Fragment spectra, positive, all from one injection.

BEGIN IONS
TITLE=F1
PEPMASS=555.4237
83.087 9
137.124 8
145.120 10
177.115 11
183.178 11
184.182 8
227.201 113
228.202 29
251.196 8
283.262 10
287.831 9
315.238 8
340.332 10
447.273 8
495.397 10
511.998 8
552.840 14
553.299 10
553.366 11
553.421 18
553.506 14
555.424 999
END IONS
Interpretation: Tentative composition C30H60NaO7+. This scan alone may not settle the call. Confidence 0.74. Observed at 520 s.

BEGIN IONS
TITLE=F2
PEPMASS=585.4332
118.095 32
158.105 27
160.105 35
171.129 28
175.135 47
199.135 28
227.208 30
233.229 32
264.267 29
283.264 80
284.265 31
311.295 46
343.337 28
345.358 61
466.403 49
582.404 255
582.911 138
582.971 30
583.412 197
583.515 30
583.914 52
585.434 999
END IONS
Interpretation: Tentative composition C31H62NaO8+. This scan alone may not settle the call. Observed at 513 s.

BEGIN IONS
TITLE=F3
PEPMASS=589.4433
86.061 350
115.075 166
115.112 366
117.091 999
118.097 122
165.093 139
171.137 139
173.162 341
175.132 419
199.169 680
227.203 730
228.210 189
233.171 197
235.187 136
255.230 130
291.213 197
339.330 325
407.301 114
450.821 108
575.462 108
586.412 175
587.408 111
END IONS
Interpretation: Tentative composition C36H61O6+. This scan alone may not settle the call. Observed at 522 s.

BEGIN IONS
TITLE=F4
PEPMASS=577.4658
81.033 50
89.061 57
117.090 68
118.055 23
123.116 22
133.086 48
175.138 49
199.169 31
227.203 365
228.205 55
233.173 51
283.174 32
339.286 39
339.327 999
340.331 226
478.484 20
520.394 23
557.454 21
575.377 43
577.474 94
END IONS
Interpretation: Tentative composition C32H65O8+. This scan alone may not settle the call. Confidence 0.79. Observed at 520 s.

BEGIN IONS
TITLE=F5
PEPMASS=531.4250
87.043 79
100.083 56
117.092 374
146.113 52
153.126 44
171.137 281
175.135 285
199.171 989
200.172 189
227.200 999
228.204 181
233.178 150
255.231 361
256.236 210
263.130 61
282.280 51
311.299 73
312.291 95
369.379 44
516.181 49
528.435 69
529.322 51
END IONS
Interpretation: The ion is C30H59O7+. This scan alone may not settle the call. Observed at 528 s.

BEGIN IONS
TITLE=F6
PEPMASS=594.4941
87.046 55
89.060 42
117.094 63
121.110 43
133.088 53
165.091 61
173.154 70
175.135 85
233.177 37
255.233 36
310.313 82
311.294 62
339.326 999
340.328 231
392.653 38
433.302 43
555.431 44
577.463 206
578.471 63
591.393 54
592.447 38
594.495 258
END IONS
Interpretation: Fragment formulas: 577.463 C32H65O8+, 311.294 C20H39O2+, 173.154 C10H21O2+, 165.091 C10H13O2+. Likely formula C32H64O8 ([M+NH4]+, ion C32H68NO8+). Much of the strong signal is not assigned to this ion. Observed at 521 s.

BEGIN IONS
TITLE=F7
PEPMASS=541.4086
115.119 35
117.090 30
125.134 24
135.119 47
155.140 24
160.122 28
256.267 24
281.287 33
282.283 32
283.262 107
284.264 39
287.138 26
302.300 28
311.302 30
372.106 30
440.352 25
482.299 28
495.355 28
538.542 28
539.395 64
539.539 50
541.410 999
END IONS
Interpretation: Tentative composition C29H58NaO7+. Another ion of the same compound would help confirm this. Observed at 516 s.

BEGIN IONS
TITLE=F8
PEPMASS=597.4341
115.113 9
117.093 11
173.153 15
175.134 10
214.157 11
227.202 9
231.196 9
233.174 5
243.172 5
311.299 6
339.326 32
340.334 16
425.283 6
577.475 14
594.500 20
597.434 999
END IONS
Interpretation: Tentative composition C32H62NaO8+. Another ion of the same compound would help confirm this. Confidence 0.77. Observed at 523 s.

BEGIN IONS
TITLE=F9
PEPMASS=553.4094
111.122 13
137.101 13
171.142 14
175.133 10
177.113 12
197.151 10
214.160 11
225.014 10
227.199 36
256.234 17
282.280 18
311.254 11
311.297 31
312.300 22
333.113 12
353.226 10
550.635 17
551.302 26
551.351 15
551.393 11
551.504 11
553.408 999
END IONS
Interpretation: Tentative composition C30H58NaO7+. This scan alone may not settle the call. Observed at 526 s.

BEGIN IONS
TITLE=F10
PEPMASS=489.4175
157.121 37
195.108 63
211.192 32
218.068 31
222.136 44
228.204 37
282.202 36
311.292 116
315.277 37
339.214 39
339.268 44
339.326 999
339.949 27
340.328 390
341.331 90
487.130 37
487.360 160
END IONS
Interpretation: Tentative composition C28H57O6+. This scan alone may not settle the call. Confidence 0.73. Observed at 522 s.

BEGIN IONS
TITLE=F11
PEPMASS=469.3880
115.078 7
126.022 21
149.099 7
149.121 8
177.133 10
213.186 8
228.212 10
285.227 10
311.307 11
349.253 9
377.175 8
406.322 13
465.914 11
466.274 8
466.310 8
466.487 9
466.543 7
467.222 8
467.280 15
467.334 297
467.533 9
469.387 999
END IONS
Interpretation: Tentative composition C26H54NaO5+. Another ion of the same compound would help confirm this. Observed at 513 s.

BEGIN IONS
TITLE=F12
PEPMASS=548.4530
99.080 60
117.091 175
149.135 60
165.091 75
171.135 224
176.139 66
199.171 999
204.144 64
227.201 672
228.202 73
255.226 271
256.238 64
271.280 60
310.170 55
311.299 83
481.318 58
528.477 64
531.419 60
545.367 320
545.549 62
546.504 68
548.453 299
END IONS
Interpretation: The ion is C30H62NO7+. This scan alone may not settle the call. Observed at 528 s.

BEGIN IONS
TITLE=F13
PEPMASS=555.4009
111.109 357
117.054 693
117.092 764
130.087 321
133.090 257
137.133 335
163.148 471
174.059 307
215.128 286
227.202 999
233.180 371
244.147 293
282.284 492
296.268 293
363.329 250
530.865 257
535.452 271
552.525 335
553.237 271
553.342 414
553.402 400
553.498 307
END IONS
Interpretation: Fragments with one fitting formula: 163.148 C12H19+, 130.087 C6H12NO2+, 117.054 C5H9O3+. Observed at 515 s.

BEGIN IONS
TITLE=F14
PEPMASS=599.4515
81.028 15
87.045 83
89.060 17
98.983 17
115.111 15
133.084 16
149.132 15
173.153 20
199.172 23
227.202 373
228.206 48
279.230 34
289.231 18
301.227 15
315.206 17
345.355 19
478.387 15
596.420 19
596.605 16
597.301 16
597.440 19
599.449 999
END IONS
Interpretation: Tentative composition C32H64NaO8+. Another ion of the same compound would help confirm this. Observed at 518 s.

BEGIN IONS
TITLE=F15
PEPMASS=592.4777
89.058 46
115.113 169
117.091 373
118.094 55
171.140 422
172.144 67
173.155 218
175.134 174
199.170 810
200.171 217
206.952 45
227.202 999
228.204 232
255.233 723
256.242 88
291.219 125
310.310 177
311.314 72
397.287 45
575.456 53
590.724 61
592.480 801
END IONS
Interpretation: Tentative composition C32H66NO8+. Another ion of the same compound would help confirm this. Observed at 525 s.

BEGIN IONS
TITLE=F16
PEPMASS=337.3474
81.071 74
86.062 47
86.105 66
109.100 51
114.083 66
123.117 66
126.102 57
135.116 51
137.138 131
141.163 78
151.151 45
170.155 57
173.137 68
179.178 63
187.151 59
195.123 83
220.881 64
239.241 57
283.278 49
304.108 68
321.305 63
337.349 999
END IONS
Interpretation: Fragments with one fitting formula: 141.163 C10H21+, 126.102 C6H12N3+, 123.117 C9H15+. Observed at 520 s.

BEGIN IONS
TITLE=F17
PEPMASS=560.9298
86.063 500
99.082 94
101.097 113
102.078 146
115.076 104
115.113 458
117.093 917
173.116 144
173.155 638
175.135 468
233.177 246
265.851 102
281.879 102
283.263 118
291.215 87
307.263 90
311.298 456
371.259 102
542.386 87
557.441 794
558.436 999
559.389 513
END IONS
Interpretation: Fragments with one fitting formula: 115.076 C6H11O2+. Observed at 513 s.

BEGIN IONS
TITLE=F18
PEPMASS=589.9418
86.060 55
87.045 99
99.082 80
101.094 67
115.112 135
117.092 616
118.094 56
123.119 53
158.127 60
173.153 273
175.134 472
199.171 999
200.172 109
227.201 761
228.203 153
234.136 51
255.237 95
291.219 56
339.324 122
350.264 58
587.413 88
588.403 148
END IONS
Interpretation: Fragments with one fitting formula: 115.112 C7H15O+, 86.060 C4H8NO+. Observed at 523 s.

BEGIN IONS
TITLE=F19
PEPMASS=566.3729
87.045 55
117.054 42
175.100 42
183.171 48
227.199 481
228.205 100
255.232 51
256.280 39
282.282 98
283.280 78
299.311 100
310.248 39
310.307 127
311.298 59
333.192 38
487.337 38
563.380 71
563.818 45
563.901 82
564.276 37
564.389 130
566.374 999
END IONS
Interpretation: Fragments with one fitting formula: 117.054 C5H9O3+. Observed at 522 s.

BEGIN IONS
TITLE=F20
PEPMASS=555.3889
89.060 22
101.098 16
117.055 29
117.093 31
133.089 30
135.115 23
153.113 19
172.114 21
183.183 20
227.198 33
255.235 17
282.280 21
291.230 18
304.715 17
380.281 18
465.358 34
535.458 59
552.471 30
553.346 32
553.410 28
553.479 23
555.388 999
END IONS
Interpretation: Fragments with one fitting formula: 153.113 C7H13N4+, 117.055 C5H9O3+, 89.060 C4H9O2+. Commonly read as 89.060 (polyethylene glycol unit), though other structures fit. Observed at 514 s.

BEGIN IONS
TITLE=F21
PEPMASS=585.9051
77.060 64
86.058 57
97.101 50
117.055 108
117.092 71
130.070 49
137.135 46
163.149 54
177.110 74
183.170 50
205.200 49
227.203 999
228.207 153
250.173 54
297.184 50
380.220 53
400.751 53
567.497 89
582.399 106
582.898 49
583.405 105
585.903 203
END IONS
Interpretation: Fragments with one fitting formula: 163.149 C12H19+, 117.055 C5H9O3+, 77.060 C3H9O2+. Observed at 518 s.

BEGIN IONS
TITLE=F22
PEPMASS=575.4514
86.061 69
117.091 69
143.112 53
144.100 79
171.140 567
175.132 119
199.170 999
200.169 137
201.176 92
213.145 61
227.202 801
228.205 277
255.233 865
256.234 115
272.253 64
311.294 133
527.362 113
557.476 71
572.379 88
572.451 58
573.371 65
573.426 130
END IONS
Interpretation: Tentative composition C32H63O8+. This scan alone may not settle the call. Observed at 527 s.

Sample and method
Species: Homo sapiens
Instrument: maXis impact HD
Run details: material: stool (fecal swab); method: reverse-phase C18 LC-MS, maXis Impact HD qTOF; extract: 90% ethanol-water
Data set: American Gut Phase 1 - Metabolomics
Tags: human, stool, fecal, metabolome
